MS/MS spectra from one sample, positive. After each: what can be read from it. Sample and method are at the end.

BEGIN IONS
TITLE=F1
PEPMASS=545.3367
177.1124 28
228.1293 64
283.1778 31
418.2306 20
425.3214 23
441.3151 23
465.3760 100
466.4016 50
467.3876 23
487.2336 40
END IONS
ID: The ion is C25H53O10S+. This scan alone may not settle the call. Retention 6.2 min.

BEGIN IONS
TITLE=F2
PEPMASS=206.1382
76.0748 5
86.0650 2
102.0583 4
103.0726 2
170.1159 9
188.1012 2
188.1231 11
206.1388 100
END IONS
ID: The ion is C9H20NO4+. This scan alone may not settle the call. Retention 6.2 min.

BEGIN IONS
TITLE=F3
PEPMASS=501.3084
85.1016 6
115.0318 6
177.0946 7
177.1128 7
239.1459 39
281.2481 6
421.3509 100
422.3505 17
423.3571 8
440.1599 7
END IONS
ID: [M+H]+ of C23H48O9S; a weak lead is CCCCCCCCCCCCCOCCOCCOCCOCCOCCOS(=O)(=O)O or something close to it. Class: Organic sulfuric acids and derivatives. This scan alone may not settle the call. (p = 0.58). Retention 6.2 min.
Structure candidates for C23H48O9S [M+H]+, most likely first: 58% CCCCCCCCCCCCCOCCOCCOCCOCCOCCOS(=O)(=O)O; 42% something else
Fragment ions: 85.1016 = C6H13+; 177.0946 = C8H17O2S+; 177.1128 = C8H17O4+; 421.3509 = C23H49O6+ loss of SO3

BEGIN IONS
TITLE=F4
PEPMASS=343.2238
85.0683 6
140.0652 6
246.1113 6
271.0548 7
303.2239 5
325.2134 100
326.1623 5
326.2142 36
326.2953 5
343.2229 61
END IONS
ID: Ion formula probably C20H32NaO3+. (p = 0.63). Retention 6.3 min.
Fragment ions: 325.2134 = C20H30NaO2+ loss of H2O; 343.2229 = C20H32NaO3+ (precursor)

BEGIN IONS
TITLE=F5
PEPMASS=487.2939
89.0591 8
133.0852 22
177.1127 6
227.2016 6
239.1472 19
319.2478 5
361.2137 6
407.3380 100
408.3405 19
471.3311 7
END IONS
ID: [M+H]+ of C22H46O9S; probably C12-alkyl-5-ethoxy-sulfate, CCCCCCCCCCCCOCCOCCOCCOCCOCCOS(=O)(=O)O or a near isomer. (p = 0.70). Retention 6.3 min.
Structure candidates for C22H46O9S [M+H]+, most likely first: 70% C12-alkyl-5-ethoxy-sulfate, CCCCCCCCCCCCOCCOCCOCCOCCOCCOS(=O)(=O)O; 30% something else
Fragment ions: 89.0591 = C4H9O2+; 133.0852 = C6H13O3+; 177.1127 = C8H17O4+; 227.2016 = C14H27O2+; 407.3380 = C22H47O6+ loss of SO3

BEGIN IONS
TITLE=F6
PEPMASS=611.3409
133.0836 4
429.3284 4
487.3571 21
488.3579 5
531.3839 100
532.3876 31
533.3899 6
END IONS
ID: [M+Na]+ of C27H56O11S; a weak lead is CCCCCCCCCCCCCOCCOCCOCCOCCOCCOCCOCCOS(=O)(=O)O or something close to it. (p = 0.57). Retention 6.3 min.
Structure candidates for C27H56O11S [M+Na]+, most likely first: 57% CCCCCCCCCCCCCOCCOCCOCCOCCOCCOCCOCCOS(=O)(=O)O; 43% something else
Fragment ions: 487.3571 = C25H52NaO7+ loss of C2H4O4S; 531.3839 = C27H56NaO8+ loss of SO3

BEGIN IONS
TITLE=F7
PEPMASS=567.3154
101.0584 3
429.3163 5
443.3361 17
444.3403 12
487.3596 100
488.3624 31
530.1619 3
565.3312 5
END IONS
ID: [M+Na]+ of C25H52O10S; a weak lead is CCCCCCCCCCCCCOCCOCCOCCOCCOCCOCCOS(=O)(=O)O or something close to it. Class: Organic sulfuric acids and derivatives. (p = 0.69). Retention 6.3 min.
Structure candidates for C25H52O10S [M+Na]+, most likely first: 69% CCCCCCCCCCCCCOCCOCCOCCOCCOCCOCCOS(=O)(=O)O; 31% something else
Fragment ions: 443.3361 = C23H48NaO6+ loss of C2H4O4S; 487.3596 = C25H52NaO7+ loss of SO3

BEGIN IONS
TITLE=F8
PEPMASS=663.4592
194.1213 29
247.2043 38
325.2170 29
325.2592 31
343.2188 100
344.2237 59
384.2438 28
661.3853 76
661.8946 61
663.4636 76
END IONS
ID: Ion formula probably C35H65O11+. What was isolated is the M+2 isotope of that ion. Retention 6.3 min.

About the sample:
Instrument: maXis
Preparation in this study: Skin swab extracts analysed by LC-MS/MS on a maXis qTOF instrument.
Study design: Skin swab extracts from human subjects, including lesions, were analysed by LC-MS/MS for untargeted metabolomics. Swabs were arranged on two plates, with blanks, pooled QCs, saline and lotion controls.
Run type: pooled QC
Data set: skin swabs
Tags: skin swabs, lesions
Repository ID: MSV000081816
